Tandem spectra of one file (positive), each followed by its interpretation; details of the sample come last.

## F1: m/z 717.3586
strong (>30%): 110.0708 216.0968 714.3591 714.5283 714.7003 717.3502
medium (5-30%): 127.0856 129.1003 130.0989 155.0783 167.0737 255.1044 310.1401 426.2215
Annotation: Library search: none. No confident formula. Low-mass fragments fit 110.0708 C5H8N3+. Possible markers: 110.0708 (histidine immonium). Elutes at 226 s.

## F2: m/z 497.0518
strong (>30%): 275.0124 277.0096 303.0086 [C15H9Cl2N2O+] 321.0190 [C15H11Cl2N2O2+] 323.0175
medium (5-30%): 166.0088 229.0519 [C13H10ClN2+] 276.0146 278.0133 279.0085 [C13H9Cl2N2O+] 305.0063 [C11H10ClO8+] 306.0134 322.0232 324.0240
Annotation: [M+H]+ of C21H18Cl2N2O8; probably O=C1Nc2ccc(Cl)cc2C(c2ccccc2Cl)=NC1OC1OC(C(=O)O)C(O)C(O)C1O or a near isomer. Class: Organooxygen compounds. Elutes at 264 s.
Chance of each structure for C21H18Cl2N2O8 [M+H]+: O=C1Nc2ccc(Cl)cc2C(c2ccccc2Cl)=NC1OC1OC(C(=O)O)C(O)C(O)C1O (0.71); not listed (0.29)

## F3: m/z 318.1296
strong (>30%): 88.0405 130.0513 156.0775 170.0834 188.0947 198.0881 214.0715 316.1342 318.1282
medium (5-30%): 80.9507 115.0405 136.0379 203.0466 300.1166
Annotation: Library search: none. No confident formula. Precursor loses C6H10O5 to 156.0775. Elutes at 32 s.

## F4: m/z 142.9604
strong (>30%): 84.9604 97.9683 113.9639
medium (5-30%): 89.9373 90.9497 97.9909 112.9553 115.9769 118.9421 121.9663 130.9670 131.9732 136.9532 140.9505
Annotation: Reads as inorganic or metal-containing ion. Elutes at 900 s.

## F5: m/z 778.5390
strong (>30%): 184.0733 [C5H15NO4P+]
medium (5-30%): 86.0961 [C5H12N+] 124.9993 [C2H6O4P+] 146.9811 575.5028 [C37H67O4+] 597.4841 [C32H70O7P+]
weak (<5%): 185.0751 385.2746 576.5084 598.4931 599.4977 721.4787 722.4743 778.5418 [C44H77NO8P+ precursor]
Annotation: Ion C44H77NO8P+, likely [M+H]+ of C44H76NO8P; structure open. Class: Glycerophospholipids. Elutes at 715 s.

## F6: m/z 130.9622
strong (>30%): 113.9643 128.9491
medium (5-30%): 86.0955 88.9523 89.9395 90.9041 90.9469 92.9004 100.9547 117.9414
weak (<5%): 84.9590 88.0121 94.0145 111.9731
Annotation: Reads as inorganic or metal-containing ion. Elutes at 899 s.

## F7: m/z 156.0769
strong (>30%): 110.0715 [C5H8N3+] 156.0773 [C6H10N3O2+ precursor]
medium (5-30%): 88.0394 [C3H6NO2+] 95.0163
weak (<5%): 81.0444 83.0606 111.0739 116.9976 138.0670 139.0514
Annotation: Tentatively 3-(1-Pyrazolyl)-alanine, NC(Cn1cccn1)C(=O)O (C6H9N3O2, [M+H]+). Class: Carboxylic acids and derivatives. Elutes at 20 s.
Chance of each structure for C6H9N3O2 [M+H]+: 3-(1-Pyrazolyl)-alanine, NC(Cn1cccn1)C(=O)O (0.57); not listed (0.43)

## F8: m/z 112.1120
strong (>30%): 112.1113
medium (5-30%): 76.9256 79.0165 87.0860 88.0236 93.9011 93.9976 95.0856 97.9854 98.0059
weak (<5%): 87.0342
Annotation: Composition C7H14N+; not identified further. Elutes at 131 s.

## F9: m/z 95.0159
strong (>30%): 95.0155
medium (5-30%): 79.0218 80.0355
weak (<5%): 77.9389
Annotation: Ion formula probably C2H7O2S+. May be an in-source fragment. Elutes at 183 s.

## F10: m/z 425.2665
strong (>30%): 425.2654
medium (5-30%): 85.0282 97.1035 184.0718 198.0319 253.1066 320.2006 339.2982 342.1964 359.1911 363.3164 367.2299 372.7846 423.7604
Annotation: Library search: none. No confident formula. Low-mass fragments fit 85.0282 C4H5O2+. Elutes at 559 s.

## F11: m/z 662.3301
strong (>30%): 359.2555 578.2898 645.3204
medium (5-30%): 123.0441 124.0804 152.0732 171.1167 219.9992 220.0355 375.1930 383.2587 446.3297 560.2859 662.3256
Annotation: Ion formula probably C31H53NO12P+. Another ion of the same compound would help confirm this. Elutes at 418 s.

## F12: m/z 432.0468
strong (>30%): 256.0153 [C9H8Cl2N5+] 258.0122
medium (5-30%): 257.0159 259.0136 432.0444 [C15H16Cl2N5O6+ precursor]
weak (<5%): 166.0273 185.9824 186.9778 210.9825 256.0510 256.9843 260.0121 300.1449 335.9883
Annotation: Ion formula probably C15H16Cl2N5O6+. Elutes at 138 s.
Chance of each structure: Nc1nnc(-c2cccc(Cl)c2Cl)c(NC2OC(C(=O)O)C(O)C(O)C2O)n1 as [M+H]+ (0.07); Nc1nc(N)[n+](C2OC(C(=O)O)C(O)C(O)C2O)nc1-c1cccc(Cl)c1Cl as [M]+ (0.04); not listed (0.89)

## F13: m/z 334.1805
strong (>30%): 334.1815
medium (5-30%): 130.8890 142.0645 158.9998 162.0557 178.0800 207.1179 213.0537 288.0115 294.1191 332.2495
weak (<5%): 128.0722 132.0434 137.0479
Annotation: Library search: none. No confident formula. Elutes at 273 s.

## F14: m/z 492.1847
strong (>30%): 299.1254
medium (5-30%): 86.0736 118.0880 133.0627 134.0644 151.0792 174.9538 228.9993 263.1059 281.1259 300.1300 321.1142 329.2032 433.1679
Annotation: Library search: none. No confident formula. Elutes at 238 s.

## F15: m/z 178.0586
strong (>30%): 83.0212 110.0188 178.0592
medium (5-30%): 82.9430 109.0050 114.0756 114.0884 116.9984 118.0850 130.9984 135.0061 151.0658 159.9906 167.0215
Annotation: Composition C6H9N3NaO2+; not identified further. Another ion of the same compound would help confirm this. Elutes at 23 s.

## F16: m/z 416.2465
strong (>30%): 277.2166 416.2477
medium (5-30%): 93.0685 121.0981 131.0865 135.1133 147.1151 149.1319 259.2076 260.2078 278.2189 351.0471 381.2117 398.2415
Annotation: Ion formula probably C21H38NO5S+. Elutes at 296 s.

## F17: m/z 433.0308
strong (>30%): 256.9988 [C9H7Cl2N4O+] 258.9971
medium (5-30%): 229.0050 258.0012 433.0319 [C15H15Cl2N4O7+ precursor]
weak (<5%): 86.0969 152.0136 171.9665 186.9802 188.9807 211.9776 231.0007 259.9970 260.9908
Annotation: Ion C15H15Cl2N4O7+, likely [M+H]+ of C15H14Cl2N4O7; structure open. Elutes at 173 s.
Chance of each structure for C15H14Cl2N4O7 [M+H]+: Nc1nc(=O)c(-c2cccc(Cl)c2Cl)nn1C1OC(C(=O)O)C(O)C(O)C1O (0.11); Nc1nnc(-c2cccc(Cl)c2Cl)c(=O)n1C1OC(C(=O)O)C(O)C(O)C1O (in silico) (0.04); not listed (0.85)

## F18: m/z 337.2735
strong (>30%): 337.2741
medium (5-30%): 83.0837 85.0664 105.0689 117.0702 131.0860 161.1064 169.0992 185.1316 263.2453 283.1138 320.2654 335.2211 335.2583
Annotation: Composition C21H37O3+; not identified further. Elutes at 565 s.

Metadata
Organism: Homo sapiens
Acquired on: maXis 4G
Preparation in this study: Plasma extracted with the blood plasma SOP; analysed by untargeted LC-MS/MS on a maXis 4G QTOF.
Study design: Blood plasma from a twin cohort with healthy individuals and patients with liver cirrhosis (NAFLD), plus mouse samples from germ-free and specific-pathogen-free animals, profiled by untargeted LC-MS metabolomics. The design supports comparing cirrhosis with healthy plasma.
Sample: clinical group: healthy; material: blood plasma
Dataset: Nobel twin study blood plasma
